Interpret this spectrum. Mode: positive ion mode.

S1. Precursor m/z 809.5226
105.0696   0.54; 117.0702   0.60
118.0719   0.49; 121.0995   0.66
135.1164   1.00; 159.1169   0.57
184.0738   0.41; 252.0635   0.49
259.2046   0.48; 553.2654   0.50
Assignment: Small ions: 159.1169 C12H15+, 135.1164 C10H15+, 117.0702 C9H9+, 105.0696 C8H9+. RT 15.5 min.

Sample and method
Sample origin: Oldenlandia diffusa
Mass spectrometer: 6545 Q-TOF LC/MS
Preparation in this study: 50% ethanol extract; LC-Q-TOF (Agilent 6545), positive ion mode, data-dependent acquisition.
Extract: 50% ethanol
Material: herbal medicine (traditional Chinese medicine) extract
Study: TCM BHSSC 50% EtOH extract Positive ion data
Keywords: TCM, 50% EtOH extract
